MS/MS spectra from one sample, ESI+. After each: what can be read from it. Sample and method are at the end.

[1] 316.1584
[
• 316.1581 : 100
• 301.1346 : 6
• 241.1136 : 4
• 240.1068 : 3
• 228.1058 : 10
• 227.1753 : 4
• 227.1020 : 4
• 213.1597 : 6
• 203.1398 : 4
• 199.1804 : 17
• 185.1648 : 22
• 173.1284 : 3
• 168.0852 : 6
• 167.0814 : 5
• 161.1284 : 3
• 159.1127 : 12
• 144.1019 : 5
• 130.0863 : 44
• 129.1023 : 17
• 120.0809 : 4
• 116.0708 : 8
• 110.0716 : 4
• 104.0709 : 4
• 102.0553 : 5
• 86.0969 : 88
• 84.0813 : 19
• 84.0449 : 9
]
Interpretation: By mass alone: 159.1127 C7H15N2O2+, 144.1019 C7H14NO2+, 130.0863 C6H12NO2+, 116.0708 C5H10NO2+, 102.0553 C4H8NO2+, 86.0969 C5H12N+, 84.0813 C5H10N+, 84.0449 C4H6NO+. No formula scored well. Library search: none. RT 175 s.

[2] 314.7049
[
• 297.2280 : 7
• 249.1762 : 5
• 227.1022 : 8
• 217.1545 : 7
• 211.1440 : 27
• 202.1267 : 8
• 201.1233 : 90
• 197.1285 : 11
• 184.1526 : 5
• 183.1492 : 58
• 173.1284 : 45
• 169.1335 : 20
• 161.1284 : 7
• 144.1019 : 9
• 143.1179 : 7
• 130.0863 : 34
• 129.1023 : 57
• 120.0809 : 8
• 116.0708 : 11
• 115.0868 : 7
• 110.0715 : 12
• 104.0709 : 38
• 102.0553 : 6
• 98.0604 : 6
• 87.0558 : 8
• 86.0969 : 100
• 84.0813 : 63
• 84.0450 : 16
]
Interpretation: By mass alone: 110.0715 C5H8N3+, 104.0709 C4H10NO2+, 102.0553 C4H8NO2+, 98.0604 C5H8NO+, 87.0558 C3H7N2O+, 86.0969 C5H12N+, 84.0813 C5H10N+, 84.0450 C4H6NO+. No formula scored well. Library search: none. RT 182 s.

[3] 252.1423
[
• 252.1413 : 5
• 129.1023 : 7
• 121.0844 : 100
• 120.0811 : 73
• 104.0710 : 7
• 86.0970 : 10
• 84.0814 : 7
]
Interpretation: Ion formula probably C13H19N2O3+. The selected precursor is its M+1 isotope peak. RT 186 s.

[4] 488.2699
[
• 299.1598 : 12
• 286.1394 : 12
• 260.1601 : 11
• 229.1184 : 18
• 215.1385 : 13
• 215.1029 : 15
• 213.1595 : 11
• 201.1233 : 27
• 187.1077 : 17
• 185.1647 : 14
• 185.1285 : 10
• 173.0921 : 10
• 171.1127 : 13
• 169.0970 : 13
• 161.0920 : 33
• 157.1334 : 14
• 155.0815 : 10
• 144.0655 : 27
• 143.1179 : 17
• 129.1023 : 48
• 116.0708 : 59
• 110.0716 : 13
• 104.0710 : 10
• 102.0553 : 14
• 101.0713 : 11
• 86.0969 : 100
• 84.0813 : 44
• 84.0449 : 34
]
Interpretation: Likely formula C21H37N5O8 ([M+H]+, ion C21H38N5O8+). This scan alone may not settle the call. (p = 0.72). RT 188 s.
Annotated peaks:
  84.0449 C4H6NO+
  84.0813 C5H10N+
  86.0969 C5H12N+
  101.0713 C4H9N2O+
  102.0553 C4H8NO2+
  104.0710 C4H10NO2+
  110.0716 C5H8N3+
  116.0708 C5H10NO2+
  143.1179 C7H15N2O+
  144.0655 C6H10NO3+
  155.0815 C7H11N2O2+
  157.1334 C8H17N2O+
  161.0920 C6H13N2O3+
  169.0970 C8H13N2O2+
  171.1127 C8H15N2O2+
  173.0921 C7H13N2O3+
  185.1285 C9H17N2O2+
  185.1647 C10H21N2O+
  187.1077 C8H15N2O3+
  201.1233 C9H17N2O3+
  213.1595 C11H21N2O2+
  215.1029 C9H15N2O4+
  215.1385 C10H19N2O3+
  229.1184 C10H17N2O4+
  260.1601 C11H22N3O4+
  286.1394 C12H20N3O5+
  299.1598 C14H23N2O5+

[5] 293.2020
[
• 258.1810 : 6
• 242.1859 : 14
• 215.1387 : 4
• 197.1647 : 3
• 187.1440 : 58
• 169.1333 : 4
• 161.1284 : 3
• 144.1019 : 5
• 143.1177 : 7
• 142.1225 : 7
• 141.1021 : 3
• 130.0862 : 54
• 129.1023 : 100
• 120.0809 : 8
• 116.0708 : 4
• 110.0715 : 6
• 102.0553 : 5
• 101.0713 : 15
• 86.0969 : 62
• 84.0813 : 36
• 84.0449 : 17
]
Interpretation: By mass alone: 143.1177 C7H15N2O+, 142.1225 C8H16NO+, 130.0862 C6H12NO2+, 101.0713 C4H9N2O+, 86.0969 C5H12N+, 84.0813 C5H10N+, 84.0449 C4H6NO+. No formula scored well. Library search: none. RT 190 s.

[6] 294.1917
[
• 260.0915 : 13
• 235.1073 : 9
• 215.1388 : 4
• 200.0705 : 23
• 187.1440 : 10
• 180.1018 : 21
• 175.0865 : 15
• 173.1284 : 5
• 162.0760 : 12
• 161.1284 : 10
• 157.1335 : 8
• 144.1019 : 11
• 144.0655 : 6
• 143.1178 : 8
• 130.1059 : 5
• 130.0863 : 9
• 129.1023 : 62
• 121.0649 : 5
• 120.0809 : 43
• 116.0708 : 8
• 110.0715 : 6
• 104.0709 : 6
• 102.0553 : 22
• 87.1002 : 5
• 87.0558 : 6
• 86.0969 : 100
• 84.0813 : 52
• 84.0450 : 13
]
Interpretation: By mass alone: 162.0760 C6H12NO4+, 161.1284 C7H17N2O2+, 157.1335 C8H17N2O+, 144.1019 C7H14NO2+, 143.1178 C7H15N2O+, 130.0863 C6H12NO2+, 116.0708 C5H10NO2+, 110.0715 C5H8N3+, 104.0709 C4H10NO2+, 102.0553 C4H8NO2+, 87.0558 C3H7N2O+, 86.0969 C5H12N+, 84.0813 C5H10N+, 84.0450 C4H6NO+. No formula scored well. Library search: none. RT 197 s.

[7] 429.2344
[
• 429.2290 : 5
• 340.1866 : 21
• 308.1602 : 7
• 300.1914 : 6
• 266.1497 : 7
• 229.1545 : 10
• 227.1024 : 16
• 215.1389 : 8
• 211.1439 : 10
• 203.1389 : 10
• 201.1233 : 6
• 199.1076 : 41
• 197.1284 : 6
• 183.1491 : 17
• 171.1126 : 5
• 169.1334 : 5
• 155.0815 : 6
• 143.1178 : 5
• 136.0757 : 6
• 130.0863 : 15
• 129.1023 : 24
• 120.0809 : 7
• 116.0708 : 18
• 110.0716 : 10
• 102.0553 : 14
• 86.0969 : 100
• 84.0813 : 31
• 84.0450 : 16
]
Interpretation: Likely formula C19H32N4O7 ([M+H]+, ion C19H33N4O7+). (p = 0.90). RT 213 s.
Annotated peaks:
  84.0450 C4H6NO+
  84.0813 C5H10N+
  86.0969 C5H12N+
  102.0553 C4H8NO2+
  110.0716 C5H8N3+
  116.0708 C5H10NO2+
  130.0863 C6H12NO2+
  136.0757 C8H10NO+
  143.1178 C7H15N2O+
  155.0815 C7H11N2O2+
  169.1334 C9H17N2O+
  171.1126 C8H15N2O2+
  183.1491 C10H19N2O+
  197.1284 C10H17N2O2+
  199.1076 C9H15N2O3+
  201.1233 C9H17N2O3+
  203.1389 C9H19N2O3+
  211.1439 C11H19N2O2+
  215.1389 C10H19N2O3+
  227.1024 C10H15N2O4+
  229.1545 C11H21N2O3+
  266.1497 C13H20N3O3+
  300.1914 C14H26N3O4+
  308.1602 C15H22N3O4+
  340.1866 C16H26N3O5+

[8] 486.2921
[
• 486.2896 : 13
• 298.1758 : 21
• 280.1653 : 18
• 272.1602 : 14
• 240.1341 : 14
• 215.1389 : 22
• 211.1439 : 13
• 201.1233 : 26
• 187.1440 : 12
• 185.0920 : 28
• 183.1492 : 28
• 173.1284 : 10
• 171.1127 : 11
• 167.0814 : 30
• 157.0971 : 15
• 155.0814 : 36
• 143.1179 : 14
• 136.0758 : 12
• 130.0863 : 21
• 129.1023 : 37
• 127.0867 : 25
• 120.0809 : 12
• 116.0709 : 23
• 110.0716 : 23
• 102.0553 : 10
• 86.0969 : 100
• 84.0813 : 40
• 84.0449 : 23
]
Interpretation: Ion formula probably C22H40N5O7+. Another ion of the same compound would help confirm this. (p = 0.80). RT 214 s.
Annotated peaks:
  84.0449 C4H6NO+
  84.0813 C5H10N+
  86.0969 C5H12N+
  102.0553 C4H8NO2+
  110.0716 C5H8N3+
  116.0709 C5H10NO2+
  127.0867 C6H11N2O+
  130.0863 C6H12NO2+
  136.0758 C8H10NO+
  143.1179 C7H15N2O+
  155.0814 C7H11N2O2+
  157.0971 C7H13N2O2+
  167.0814 C8H11N2O2+
  171.1127 C8H15N2O2+
  173.1284 C8H17N2O2+
  183.1492 C10H19N2O+
  185.0920 C8H13N2O3+
  187.1440 C9H19N2O2+
  201.1233 C9H17N2O3+
  211.1439 C11H19N2O2+
  215.1389 C10H19N2O3+
  240.1341 C11H18N3O3+
  272.1602 C12H22N3O4+
  280.1653 C14H22N3O3+
  298.1758 C14H24N3O4+
  486.2896 precursor

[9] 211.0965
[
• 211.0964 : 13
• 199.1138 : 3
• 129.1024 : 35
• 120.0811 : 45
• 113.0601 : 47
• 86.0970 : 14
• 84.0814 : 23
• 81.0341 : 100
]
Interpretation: By mass alone: 113.0601 C6H9O2+. No formula scored well. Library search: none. RT 220 s.

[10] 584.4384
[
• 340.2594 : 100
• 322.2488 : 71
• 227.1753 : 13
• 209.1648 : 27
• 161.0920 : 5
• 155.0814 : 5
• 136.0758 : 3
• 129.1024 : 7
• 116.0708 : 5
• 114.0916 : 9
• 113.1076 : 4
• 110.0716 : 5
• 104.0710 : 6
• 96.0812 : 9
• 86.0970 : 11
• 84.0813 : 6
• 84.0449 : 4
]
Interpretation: By mass alone: 155.0814 C7H11N2O2+, 114.0916 C6H12NO+, 110.0716 C5H8N3+, 104.0710 C4H10NO2+, 96.0812 C6H10N+, 86.0970 C5H12N+, 84.0813 C5H10N+. Candidate ion formulas, none certain: C30H58N5O6+, score 0.09. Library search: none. RT 221 s.

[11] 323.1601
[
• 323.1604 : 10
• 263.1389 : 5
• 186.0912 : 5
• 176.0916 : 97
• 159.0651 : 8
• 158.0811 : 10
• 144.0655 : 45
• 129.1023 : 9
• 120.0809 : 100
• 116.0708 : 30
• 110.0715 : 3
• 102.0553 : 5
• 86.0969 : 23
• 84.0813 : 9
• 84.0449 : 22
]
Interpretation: Likely COC(=O)CCC(NC(=O)C(N)Cc1ccccc1)C(=O)OC or a close isomer (C16H22N2O5, [M+H]+). (p = 0.71). RT 225 s.
Annotated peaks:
  84.0449 C4H6NO+
  84.0813 C5H10N+
  86.0969 C5H12N+
  102.0553 C4H8NO2+
  116.0708 C5H10NO2+
  144.0655 C6H10NO3+
  158.0811 C7H12NO3+
  159.0651 C7H11O4+
  176.0916 C7H14NO4+
  186.0912 C12H12NO+
  263.1389 C14H19N2O3+
  323.1604 precursor
Chance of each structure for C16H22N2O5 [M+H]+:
  COC(=O)CCC(NC(=O)C(N)Cc1ccccc1)C(=O)OC, p=71%
  other, p=29%

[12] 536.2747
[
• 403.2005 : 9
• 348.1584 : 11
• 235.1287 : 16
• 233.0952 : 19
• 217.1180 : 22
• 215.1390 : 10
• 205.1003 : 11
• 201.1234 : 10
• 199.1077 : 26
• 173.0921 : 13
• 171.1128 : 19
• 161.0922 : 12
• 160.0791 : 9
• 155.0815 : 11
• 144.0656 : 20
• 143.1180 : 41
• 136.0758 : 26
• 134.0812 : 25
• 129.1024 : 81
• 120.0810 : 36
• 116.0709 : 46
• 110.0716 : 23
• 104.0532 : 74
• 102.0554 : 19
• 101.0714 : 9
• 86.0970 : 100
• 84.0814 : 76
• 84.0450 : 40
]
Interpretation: By mass alone: 173.0921 C7H13N2O3+, 171.1128 C8H15N2O2+, 161.0922 C6H13N2O3+, 155.0815 C7H11N2O2+, 144.0656 C6H10NO3+, 143.1180 C7H15N2O+, 136.0758 C8H10NO+, 134.0812 C5H12NO3+, 116.0709 C5H10NO2+, 110.0716 C5H8N3+, 102.0554 C4H8NO2+, 101.0714 C4H9N2O+, 86.0970 C5H12N+. No formula scored well. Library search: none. RT 225 s.

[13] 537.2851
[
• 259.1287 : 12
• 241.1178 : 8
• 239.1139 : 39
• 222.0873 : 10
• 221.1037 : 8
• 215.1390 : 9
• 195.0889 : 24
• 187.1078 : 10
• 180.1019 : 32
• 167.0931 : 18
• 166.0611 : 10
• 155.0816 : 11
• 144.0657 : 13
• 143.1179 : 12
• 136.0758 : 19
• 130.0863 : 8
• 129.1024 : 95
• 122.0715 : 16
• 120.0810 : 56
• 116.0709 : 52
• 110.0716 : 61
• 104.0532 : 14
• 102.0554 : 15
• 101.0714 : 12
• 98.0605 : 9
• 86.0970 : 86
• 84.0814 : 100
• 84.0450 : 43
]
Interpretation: By mass alone: 167.0931 C7H11N4O+, 155.0816 C7H11N2O2+, 144.0657 C6H10NO3+, 143.1179 C7H15N2O+, 136.0758 C8H10NO+, 130.0863 C6H12NO2+, 122.0715 C6H8N3+, 116.0709 C5H10NO2+, 110.0716 C5H8N3+, 102.0554 C4H8NO2+, 101.0714 C4H9N2O+, 98.0605 C5H8NO+, 86.0970 C5H12N+. No formula scored well. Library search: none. RT 226 s.

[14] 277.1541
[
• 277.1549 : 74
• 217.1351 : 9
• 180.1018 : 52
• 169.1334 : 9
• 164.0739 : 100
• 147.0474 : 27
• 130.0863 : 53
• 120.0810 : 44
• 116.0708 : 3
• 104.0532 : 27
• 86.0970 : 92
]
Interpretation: Likely formula C15H20N2O3 ([M+H]+, ion C15H21N2O3+). (p = 0.79). RT 228 s.
Annotated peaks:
  86.0970 C5H12N+
  130.0863 C6H12NO2+
  169.1334 C9H17N2O+
  180.1018 C10H14NO2+
  277.1549 precursor

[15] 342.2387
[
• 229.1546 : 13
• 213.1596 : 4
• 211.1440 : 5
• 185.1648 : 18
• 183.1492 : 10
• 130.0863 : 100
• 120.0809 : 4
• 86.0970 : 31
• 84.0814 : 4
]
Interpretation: [M+H]+ of C17H31N3O4; a weak lead is Leu-Ile-Pro, CCC(C)C(NC(=O)C(N)CC(C)C)C(=O)N1CCCC1C(=O)O or something close to it. Class: Carboxylic acids and derivatives. (p = 0.51). RT 240 s.
Annotated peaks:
  86.0970 C5H12N+
  130.0863 C6H12NO2+
  183.1492 C10H19N2O+
  185.1648 C10H21N2O+
  211.1440 C11H19N2O2+
  213.1596 C11H21N2O2+
  229.1546 C11H21N2O3+

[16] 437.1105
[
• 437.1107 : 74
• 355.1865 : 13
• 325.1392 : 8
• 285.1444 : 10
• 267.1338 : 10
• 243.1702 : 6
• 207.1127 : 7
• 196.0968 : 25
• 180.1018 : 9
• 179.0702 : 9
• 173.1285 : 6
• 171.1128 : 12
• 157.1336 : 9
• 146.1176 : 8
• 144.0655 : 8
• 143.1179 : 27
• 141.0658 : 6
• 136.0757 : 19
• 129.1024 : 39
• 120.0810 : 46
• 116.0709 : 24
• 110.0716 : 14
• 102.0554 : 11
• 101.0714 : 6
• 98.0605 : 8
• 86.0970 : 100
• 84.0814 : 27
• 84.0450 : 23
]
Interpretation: By mass alone: 173.1285 C8H17N2O2+, 171.1128 C8H15N2O2+, 157.1336 C8H17N2O+, 146.1176 C7H16NO2+, 144.0655 C6H10NO3+, 143.1179 C7H15N2O+, 141.0658 C6H9N2O2+, 136.0757 C8H10NO+, 116.0709 C5H10NO2+, 110.0716 C5H8N3+, 102.0554 C4H8NO2+, 101.0714 C4H9N2O+, 98.0605 C5H8NO+, 86.0970 C5H12N+, 84.0814 C5H10N+. Candidate ion formulas, none certain: C20H22ClN2O7+, score 0.24. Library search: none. RT 250 s.

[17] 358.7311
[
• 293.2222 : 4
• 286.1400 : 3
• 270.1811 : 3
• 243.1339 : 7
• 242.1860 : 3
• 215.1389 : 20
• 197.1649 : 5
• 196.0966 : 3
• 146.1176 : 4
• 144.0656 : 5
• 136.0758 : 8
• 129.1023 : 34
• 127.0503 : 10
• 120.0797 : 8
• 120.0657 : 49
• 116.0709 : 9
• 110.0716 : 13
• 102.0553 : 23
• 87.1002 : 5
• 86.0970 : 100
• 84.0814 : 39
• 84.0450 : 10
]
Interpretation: By mass alone: 144.0656 C6H10NO3+, 136.0758 C8H10NO+, 127.0503 C5H7N2O2+, 116.0709 C5H10NO2+, 110.0716 C5H8N3+, 102.0553 C4H8NO2+, 86.0970 C5H12N+, 84.0814 C5H10N+. No formula scored well. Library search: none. RT 252 s.

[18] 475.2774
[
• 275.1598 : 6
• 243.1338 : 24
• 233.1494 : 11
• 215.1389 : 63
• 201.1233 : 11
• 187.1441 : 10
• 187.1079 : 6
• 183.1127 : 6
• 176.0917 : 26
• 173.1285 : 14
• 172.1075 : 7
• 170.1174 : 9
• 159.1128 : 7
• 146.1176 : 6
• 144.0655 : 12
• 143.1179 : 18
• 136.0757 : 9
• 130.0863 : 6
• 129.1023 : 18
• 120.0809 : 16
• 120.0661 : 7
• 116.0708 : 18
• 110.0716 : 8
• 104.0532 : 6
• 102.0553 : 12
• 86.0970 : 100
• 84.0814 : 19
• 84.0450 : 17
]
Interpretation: By mass alone: 173.1285 C8H17N2O2+, 170.1174 C9H16NO2+, 159.1128 C7H15N2O2+, 146.1176 C7H16NO2+, 144.0655 C6H10NO3+, 143.1179 C7H15N2O+, 136.0757 C8H10NO+, 130.0863 C6H12NO2+, 116.0708 C5H10NO2+, 110.0716 C5H8N3+, 102.0553 C4H8NO2+, 86.0970 C5H12N+, 84.0814 C5H10N+, 84.0450 C4H6NO+. No formula scored well. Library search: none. RT 254 s.

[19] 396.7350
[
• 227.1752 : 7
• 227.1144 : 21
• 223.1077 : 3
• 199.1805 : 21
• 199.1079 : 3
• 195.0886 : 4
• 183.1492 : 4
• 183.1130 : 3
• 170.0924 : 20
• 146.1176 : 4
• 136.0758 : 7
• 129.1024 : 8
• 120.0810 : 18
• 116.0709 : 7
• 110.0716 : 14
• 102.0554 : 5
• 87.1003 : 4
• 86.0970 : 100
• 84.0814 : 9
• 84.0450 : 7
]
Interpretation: By mass alone: 170.0924 C7H12N3O2+, 136.0758 C8H10NO+, 116.0709 C5H10NO2+, 110.0716 C5H8N3+, 86.0970 C5H12N+. No formula scored well. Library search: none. RT 259 s.

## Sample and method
Source given for the study: Lingulodinium
Mass spectrometer: Q Exactive
Sample: method: positive mode; material: seawater dissolved organic matter (PPL extracted); setting: coastal pier, red tide bloom
Data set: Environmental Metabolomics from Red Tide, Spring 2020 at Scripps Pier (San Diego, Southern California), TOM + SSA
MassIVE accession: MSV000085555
